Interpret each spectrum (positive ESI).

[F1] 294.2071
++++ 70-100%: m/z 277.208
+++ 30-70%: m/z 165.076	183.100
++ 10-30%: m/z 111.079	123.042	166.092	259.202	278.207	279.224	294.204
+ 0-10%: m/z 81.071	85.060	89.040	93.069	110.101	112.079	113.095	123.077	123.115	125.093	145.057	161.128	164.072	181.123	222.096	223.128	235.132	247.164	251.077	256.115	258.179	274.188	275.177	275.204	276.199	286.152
Tentative composition C17H28NO3+. This scan alone may not settle the call. It comes off at 223 s.

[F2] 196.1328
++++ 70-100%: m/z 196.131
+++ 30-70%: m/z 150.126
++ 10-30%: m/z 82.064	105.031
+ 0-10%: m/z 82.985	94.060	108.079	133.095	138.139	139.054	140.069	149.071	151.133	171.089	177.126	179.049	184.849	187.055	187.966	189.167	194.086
Composition C11H18NO2+; not identified further. It comes off at 224 s.

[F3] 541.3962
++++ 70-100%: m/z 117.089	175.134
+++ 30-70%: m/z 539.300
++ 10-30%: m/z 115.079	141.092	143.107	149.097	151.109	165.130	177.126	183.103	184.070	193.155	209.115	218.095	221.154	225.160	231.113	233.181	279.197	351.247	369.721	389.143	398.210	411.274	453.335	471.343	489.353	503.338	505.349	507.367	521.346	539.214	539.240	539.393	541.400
Tentative composition C27H57O10+. This scan alone may not settle the call. It comes off at 225 s.

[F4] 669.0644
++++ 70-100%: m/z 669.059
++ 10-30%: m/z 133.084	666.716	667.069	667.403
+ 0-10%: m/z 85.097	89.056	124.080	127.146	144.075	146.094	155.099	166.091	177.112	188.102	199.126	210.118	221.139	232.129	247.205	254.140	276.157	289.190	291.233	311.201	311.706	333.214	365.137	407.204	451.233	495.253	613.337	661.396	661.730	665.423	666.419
Small ions: 144.075 C5H10N3O2+, 127.146 C9H19+. No confident formula. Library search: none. It comes off at 272 s.

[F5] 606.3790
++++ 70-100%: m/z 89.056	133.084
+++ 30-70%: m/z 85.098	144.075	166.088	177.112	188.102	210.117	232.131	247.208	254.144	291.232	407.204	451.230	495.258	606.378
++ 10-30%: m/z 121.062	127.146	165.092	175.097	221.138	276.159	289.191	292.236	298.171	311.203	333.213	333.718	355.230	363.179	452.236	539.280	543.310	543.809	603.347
Small ions: 144.075 C5H10N3O2+, 127.146 C9H19+. No confident formula. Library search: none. It comes off at 279 s.

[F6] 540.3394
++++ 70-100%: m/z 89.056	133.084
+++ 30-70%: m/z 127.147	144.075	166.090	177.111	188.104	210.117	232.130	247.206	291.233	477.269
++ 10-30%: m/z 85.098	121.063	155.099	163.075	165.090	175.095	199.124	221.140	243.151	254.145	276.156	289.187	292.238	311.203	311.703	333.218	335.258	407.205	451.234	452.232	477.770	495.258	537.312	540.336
Small ions: 144.075 C5H10N3O2+, 127.147 C9H19+. No confident formula. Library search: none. It comes off at 280 s.

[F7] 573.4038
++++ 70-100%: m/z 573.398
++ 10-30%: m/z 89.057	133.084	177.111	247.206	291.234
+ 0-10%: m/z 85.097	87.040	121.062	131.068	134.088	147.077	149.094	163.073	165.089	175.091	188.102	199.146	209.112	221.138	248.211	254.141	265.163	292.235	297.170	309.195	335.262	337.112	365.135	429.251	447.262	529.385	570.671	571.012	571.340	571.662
Tentative composition C31H57O9+. This scan alone may not settle the call. It comes off at 286 s.

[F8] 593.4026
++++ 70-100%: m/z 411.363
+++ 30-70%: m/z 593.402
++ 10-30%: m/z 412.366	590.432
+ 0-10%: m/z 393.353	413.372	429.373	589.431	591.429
Formula candidates: C34H57O8+, score 0.23. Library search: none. It comes off at 314 s.

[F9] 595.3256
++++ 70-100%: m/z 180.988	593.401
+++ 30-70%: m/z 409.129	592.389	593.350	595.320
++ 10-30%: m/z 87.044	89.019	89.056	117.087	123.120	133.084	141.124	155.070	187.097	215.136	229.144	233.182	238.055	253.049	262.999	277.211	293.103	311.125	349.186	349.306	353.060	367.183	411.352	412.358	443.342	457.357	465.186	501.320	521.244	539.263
Mass differences fit C4H8 to 539.263. Small ions: 87.044 C4H7O2+. No confident formula. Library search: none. It comes off at 322 s.

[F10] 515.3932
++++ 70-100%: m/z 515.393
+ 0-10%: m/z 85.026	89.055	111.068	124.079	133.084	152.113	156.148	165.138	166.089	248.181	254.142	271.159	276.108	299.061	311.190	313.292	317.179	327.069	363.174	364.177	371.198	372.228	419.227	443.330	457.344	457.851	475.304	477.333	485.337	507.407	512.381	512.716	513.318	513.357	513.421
Composition C27H56NaO7+; not identified further. This ion alone may not settle the call. It comes off at 331 s.

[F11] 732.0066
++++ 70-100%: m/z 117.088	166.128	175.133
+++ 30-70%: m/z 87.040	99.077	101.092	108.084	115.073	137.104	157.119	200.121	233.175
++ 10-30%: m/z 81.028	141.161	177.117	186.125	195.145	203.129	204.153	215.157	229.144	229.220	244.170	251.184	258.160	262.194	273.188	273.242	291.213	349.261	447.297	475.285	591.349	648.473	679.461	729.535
Small ions: 141.161 C10H21+. No confident formula. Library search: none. It comes off at 368 s.

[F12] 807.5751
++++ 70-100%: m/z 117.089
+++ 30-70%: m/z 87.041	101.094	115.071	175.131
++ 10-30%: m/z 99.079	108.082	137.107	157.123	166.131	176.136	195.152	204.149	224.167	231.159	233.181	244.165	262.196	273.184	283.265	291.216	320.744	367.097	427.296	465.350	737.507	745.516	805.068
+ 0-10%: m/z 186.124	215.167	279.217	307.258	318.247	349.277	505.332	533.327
Tentative composition C46H81NO8P+. What was isolated is the M+1 isotope of that ion. Estimated probability 0.50. It comes off at 393 s.

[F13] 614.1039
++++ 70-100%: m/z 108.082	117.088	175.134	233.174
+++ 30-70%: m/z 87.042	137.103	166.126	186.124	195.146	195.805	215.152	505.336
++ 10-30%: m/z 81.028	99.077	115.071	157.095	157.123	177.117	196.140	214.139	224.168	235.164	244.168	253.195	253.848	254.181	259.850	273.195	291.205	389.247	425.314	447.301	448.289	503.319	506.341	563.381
Small ions: 157.123 C9H17O2+, 108.082 C7H10N+, 87.042 C4H7O2+. No confident formula. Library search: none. It comes off at 425 s.

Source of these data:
Sample origin: Homo sapiens
MS platform: maXis
Run details: clinical group: healthy; material: skin
Data set: DrugMetabolism
Tags: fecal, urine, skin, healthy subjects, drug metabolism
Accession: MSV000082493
